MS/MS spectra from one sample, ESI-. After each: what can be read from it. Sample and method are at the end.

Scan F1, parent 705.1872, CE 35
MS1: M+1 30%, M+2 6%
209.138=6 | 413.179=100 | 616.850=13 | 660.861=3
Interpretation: Best ion formula, uncertain: C29H37O20-. This ion alone may not settle the call. Retention time: 44.9 min.

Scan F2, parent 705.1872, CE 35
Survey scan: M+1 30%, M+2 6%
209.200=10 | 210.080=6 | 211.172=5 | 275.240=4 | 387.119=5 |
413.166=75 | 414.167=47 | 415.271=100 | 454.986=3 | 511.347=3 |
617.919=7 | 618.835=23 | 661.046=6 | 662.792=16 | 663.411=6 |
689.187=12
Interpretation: Best ion formula, uncertain: C29H37O20-. This ion alone may not settle the call. Much of the strong signal is not assigned to this ion. Retention time: 44.9 min.

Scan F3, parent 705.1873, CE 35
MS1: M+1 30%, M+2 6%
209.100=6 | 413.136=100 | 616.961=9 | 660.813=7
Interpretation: Best ion formula, uncertain: C29H37O20-. This ion alone may not settle the call. Retention time: 45.0 min.

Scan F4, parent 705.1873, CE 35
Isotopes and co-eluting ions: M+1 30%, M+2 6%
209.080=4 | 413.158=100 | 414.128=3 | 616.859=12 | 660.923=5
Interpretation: Best ion formula, uncertain: C29H37O20-. This ion alone may not settle the call. Retention time: 45.0 min.

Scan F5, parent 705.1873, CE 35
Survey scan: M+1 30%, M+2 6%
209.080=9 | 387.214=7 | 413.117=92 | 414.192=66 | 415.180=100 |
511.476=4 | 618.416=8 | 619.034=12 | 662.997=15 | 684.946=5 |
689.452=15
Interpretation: Best ion formula, uncertain: C29H37O20-. This ion alone may not settle the call. Retention time: 45.0 min.

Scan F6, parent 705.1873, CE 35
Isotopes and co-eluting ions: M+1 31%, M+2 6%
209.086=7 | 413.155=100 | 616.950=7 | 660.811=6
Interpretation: Best ion formula, uncertain: C29H37O20-. This ion alone may not settle the call. Retention time: 45.0 min.

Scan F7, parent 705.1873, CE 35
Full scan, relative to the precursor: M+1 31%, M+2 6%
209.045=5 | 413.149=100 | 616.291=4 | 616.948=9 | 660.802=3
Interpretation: Best ion formula, uncertain: C29H37O20-. This ion alone may not settle the call. Retention time: 45.0 min.

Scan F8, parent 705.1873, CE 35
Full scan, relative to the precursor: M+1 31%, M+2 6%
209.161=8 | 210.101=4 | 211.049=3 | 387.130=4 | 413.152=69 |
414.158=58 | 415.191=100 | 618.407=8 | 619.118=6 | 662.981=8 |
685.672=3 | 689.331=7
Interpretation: Best ion formula, uncertain: C29H37O20-. This ion alone may not settle the call. Retention time: 45.0 min.

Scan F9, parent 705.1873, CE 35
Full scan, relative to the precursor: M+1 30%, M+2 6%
209.135=5 | 413.161=100 C23H25O7- | 616.829=12 | 660.880=4
Interpretation: Best ion formula, uncertain: C29H37O20-. This ion alone may not settle the call. Retention time: 45.0 min.

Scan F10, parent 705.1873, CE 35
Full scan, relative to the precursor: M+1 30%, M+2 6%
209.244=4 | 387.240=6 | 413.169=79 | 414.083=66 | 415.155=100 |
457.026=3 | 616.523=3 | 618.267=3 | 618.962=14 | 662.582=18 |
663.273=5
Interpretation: Best ion formula, uncertain: C29H37O20-. This ion alone may not settle the call. Retention time: 45.0 min.

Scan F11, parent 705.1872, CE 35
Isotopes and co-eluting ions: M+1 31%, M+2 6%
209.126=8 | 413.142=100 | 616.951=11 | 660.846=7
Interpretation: Best ion formula, uncertain: C29H37O20-. This ion alone may not settle the call. Retention time: 45.1 min.

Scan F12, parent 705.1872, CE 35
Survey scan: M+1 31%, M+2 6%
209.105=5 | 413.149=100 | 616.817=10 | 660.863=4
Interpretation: Best ion formula, uncertain: C29H37O20-. This ion alone may not settle the call. Retention time: 45.1 min.

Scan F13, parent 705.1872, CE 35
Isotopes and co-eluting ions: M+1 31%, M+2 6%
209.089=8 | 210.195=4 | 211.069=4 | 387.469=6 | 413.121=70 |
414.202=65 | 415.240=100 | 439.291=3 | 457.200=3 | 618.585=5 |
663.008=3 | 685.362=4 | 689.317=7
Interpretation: Best ion formula, uncertain: C29H37O20-. This ion alone may not settle the call. Retention time: 45.1 min.

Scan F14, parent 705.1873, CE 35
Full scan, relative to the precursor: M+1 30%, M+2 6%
209.128=8 | 413.162=100 C23H25O7- | 616.800=11 | 660.534=3 | 661.146=4
Interpretation: Best ion formula, uncertain: C29H37O20-. This ion alone may not settle the call. Retention time: 45.1 min.

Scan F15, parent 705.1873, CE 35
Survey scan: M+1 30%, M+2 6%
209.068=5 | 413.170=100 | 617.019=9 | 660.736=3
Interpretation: Best ion formula, uncertain: C29H37O20-. This ion alone may not settle the call. Retention time: 45.1 min.

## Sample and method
Listed for the study as a whole: Petroselinum crispum, blank sample
Mass spectrometer: LTQ-FT (Thermo Fisher Scientific)
Sample metadata: organism: Petroselinum crispum; treatment: cultivation shelf grown; tissue: root
Project: LC-MS analysis of parsley
